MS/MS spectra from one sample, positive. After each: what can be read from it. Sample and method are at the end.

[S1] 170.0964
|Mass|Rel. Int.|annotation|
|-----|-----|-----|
|61.9737|2||
|92.0500|12|C6H6N+|
|93.0578|12|C6H7N+•|
|110.1378|2||
|114.1283|3||
|114.8847|2||
|120.8327|2||
|170.0965|100|C12H12N+ precursor|
Annotation: Composition C12H12N+; not identified further. This scan alone may not settle the call. Confidence 0.98. tR 396 s.

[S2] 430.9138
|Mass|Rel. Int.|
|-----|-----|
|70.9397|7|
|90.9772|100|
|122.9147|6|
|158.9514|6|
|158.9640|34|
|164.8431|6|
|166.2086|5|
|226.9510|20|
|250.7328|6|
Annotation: Likely salt cluster ion: C6H6O12Na7+. Confidence 0.84. tR 434 s.

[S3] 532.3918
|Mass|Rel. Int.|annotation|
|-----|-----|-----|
|57.0706|12|C4H9+|
|74.0970|100||
|173.0663|5||
|281.0117|4||
|303.3429|5||
|412.0398|5||
Annotation: Tentative composition C32H55NO3P+. Likely class: Benzene and substituted derivatives. This scan alone may not settle the call. Confidence 0.90. tR 391 s.

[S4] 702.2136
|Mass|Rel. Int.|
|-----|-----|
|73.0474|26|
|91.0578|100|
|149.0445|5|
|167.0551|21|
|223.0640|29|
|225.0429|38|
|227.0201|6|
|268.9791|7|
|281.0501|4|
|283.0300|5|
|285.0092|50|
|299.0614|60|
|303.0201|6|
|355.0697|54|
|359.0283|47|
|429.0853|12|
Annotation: Reads as siloxane background ion. Confidence 0.95. tR 396 s.

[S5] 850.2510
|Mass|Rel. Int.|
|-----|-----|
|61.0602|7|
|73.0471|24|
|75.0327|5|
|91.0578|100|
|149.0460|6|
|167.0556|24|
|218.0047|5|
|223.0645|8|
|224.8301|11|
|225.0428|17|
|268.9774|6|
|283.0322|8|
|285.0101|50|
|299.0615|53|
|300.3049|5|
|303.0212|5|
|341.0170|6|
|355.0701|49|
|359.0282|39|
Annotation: Reads as siloxane background ion. Confidence 0.95. tR 440 s.

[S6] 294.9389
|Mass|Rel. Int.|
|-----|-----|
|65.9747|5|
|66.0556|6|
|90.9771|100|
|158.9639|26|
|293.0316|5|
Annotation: Reads as inorganic or metal-containing ion. Confidence 0.65. tR 487 s.

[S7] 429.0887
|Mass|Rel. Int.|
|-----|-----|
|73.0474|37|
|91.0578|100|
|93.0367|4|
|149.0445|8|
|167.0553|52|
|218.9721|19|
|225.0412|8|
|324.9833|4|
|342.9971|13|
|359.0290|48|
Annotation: Reads as siloxane background ion. Confidence 0.95. tR 377 s.

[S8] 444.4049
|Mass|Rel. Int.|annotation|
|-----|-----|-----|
|57.0707|10|C4H9+|
|74.0970|100|C4H12N+|
|96.9825|4||
|120.8833|4||
|303.3105|5||
|333.2496|5||
Annotation: Composition C26H54NO4+; not identified further. This scan alone may not settle the call. Confidence 0.93. tR 393 s.
Structure candidates for C26H53NO4 [M+H]+, most likely first: 0.18 (1-hydroxy-3-octadecoxypropan-2-yl) N-butylcarbamate, CCCCCCCCCCCCCCCCCCOCC(CO)OC(=O)NCCCC; 0.82 something else

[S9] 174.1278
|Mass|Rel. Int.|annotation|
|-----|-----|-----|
|106.0650|4|C7H8N+|
|116.0461|4||
|118.0648|7|C8H8N+|
|132.0808|22|C9H10N+|
|145.0882|7|C10H11N+•|
|146.0956|4||
|158.0957|3||
|159.1038|13|C11H13N+•|
|174.1277|100|C12H16N+ precursor|
Annotation: [M+H]+ of C12H15N, probably 2,2,4-Trimethyl-1,2-dihydroquinoline, CC1=CC(C)(C)Nc2ccccc21. Likely class: Quinolines and derivatives. Confidence 0.85. tR 443 s.
Structure candidates for C12H15N [M+H]+, most likely first: 0.85 2,2,4-Trimethyl-1,2-dihydroquinoline, CC1=CC(C)(C)Nc2ccccc21; 0.15 something else

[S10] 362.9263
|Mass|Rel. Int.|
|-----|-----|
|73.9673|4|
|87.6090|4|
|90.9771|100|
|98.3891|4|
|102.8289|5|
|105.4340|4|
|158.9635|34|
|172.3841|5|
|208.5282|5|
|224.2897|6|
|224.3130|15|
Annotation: Reads as inorganic or metal-containing ion. This scan alone may not settle the call. Confidence 0.78. tR 449 s.

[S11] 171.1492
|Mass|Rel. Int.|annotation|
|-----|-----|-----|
|54.9022|6||
|55.0547|13|C4H7+|
|64.9773|7||
|72.0451|84|C3H6NO+|
|83.0857|23|C6H11+|
|89.0714|100|C3H9N2O+|
|100.1122|18|C6H14N+|
|162.8415|6||
|171.1492|92|C9H19N2O+ precursor|
Annotation: Likely formula C9H18N2O ([M+H]+, ion C9H19N2O+). Confidence 0.89. tR 445 s.
Structure candidates for C9H18N2O [M+H]+, most likely first: 0.28 3-Cyclohexyl-1,1-dimethylurea, CN(C)C(=O)NC1CCCCC1; 0.72 something else

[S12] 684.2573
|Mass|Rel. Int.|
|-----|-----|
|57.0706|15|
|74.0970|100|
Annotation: Candidate ion formulas, none certain: C40H39NNaO8+ (51% of fragment height). tR 384 s.

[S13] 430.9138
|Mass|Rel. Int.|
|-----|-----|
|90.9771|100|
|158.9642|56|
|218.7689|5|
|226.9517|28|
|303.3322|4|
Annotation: Likely salt cluster ion: C6H6O12Na7+. Confidence 0.84. tR 486 s.

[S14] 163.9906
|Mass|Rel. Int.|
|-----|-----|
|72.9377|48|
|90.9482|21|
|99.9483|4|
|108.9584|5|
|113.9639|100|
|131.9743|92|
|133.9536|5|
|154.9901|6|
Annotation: Reads as inorganic or metal-containing ion. Confidence 0.80. tR 378 s.

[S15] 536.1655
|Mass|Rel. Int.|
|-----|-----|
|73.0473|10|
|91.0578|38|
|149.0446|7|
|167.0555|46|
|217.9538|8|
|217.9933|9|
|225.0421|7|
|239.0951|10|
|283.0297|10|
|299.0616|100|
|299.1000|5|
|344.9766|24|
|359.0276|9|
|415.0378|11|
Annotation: Reads as siloxane background ion. Confidence 0.95. tR 451 s.

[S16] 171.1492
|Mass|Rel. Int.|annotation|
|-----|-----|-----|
|55.0550|7|C4H7+|
|72.0449|100|C3H6NO+|
|75.9533|6||
|83.0860|23|C6H11+|
|89.0714|98|C3H9N2O+|
|91.8897|6||
|100.1126|21|C6H14N+|
|154.8913|6||
|171.1492|90|C9H19N2O+ precursor|
Annotation: Likely formula C9H18N2O ([M+H]+, ion C9H19N2O+). Confidence 0.89. tR 472 s.
Structure candidates for C9H18N2O [M+H]+, most likely first: 0.28 3-Cyclohexyl-1,1-dimethylurea, CN(C)C(=O)NC1CCCCC1; 0.72 something else

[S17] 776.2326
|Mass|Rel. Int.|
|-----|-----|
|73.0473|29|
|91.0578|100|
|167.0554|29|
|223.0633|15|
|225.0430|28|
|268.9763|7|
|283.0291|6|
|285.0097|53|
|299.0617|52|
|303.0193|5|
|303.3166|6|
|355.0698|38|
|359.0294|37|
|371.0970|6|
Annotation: Reads as siloxane background ion. Confidence 0.95. tR 412 s.

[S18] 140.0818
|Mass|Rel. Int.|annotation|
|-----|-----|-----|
|56.0501|8|C3H6N+|
|57.0453|6|C2H5N2+|
|58.0295|40|C2H4NO+|
|70.9810|4||
|71.0606|5|C3H7N2+|
|82.0655|6|C5H8N+|
|95.0604|5|C5H7N2+|
|97.0760|7|C5H9N2+|
|98.0717|100|C4H8N3+|
|99.0555|13|C4H7N2O+|
|108.8733|5||
|116.9722|22||
|122.0715|59|C6H8N3+|
|123.0918|8||
|140.0815|37|C6H10N3O+ precursor|
Annotation: Likely formula C6H9N3O ([M+H]+, ion C6H10N3O+). Confidence 0.84. tR 482 s.

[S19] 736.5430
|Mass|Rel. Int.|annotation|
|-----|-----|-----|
|57.0707|14|C4H9+|
|62.9821|5||
|74.0971|100|C4H12N+|
|189.0199|6||
|218.8926|21||
|218.9195|29||
|337.8868|6||
|463.3606|7||
|495.2650|14||
Annotation: Tentative composition C51H71NNaO+. This scan alone may not settle the call. Confidence 0.86. tR 390 s.

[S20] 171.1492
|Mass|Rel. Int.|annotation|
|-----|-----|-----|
|55.0549|10|C4H7+|
|66.0226|4||
|72.0449|80|C3H6NO+|
|77.0910|5||
|83.0859|22|C6H11+|
|88.9338|5||
|89.0714|100|C3H9N2O+|
|100.1126|26|C6H14N+|
|112.8587|6||
|113.9466|5||
|171.1492|84|C9H19N2O+ precursor|
Annotation: Likely formula C9H18N2O ([M+H]+, ion C9H19N2O+). Confidence 0.88. tR 419 s.
Structure candidates for C9H18N2O [M+H]+, most likely first: 0.27 3-Cyclohexyl-1,1-dimethylurea, CN(C)C(=O)NC1CCCCC1; 0.73 something else

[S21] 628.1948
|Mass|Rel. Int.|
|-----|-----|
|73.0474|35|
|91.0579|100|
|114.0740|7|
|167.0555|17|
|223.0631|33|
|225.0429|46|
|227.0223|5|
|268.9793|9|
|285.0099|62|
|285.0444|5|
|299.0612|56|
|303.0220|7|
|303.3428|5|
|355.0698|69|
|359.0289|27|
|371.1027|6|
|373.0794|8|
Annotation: Reads as siloxane background ion. Confidence 0.95. tR 384 s.

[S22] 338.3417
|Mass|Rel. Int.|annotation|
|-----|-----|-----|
|55.0549|33|C4H7+|
|57.0706|78|C4H9+|
|67.0549|23|C5H7+|
|69.0705|97|C5H9+|
|71.0861|44|C5H11+|
|81.0705|45|C6H9+|
|83.0861|100|C6H11+|
|85.1017|24|C6H13+|
|93.0704|23|C7H9+|
|95.0860|46|C7H11+|
|97.0655|27|C6H9O+|
|97.1016|82|C7H13+|
|100.0761|28|C5H10NO+|
|107.0860|19|C8H11+|
|109.1018|19|C8H13+|
|111.1170|34|C8H15+|
|114.0915|28|C6H12NO+|
|121.1016|37|C9H13+|
|135.1169|24|C10H15+|
|149.1325|25|C11H17+|
|218.0099|60||
|338.3417|36|C22H44NO+ precursor|
Annotation: Likely formula C22H43NO ([M+H]+, ion C22H44NO+). Likely class: Fatty Acyls. Confidence 0.92. tR 391 s.

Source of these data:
Acquired on: Q Exactive HF
Study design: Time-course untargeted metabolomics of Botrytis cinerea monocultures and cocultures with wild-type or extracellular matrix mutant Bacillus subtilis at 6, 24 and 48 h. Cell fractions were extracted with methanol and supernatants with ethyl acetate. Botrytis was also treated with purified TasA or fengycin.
Run type: blank
Method: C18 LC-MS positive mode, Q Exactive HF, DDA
Study: Botrytis-Bacillus - Interaction
MassIVE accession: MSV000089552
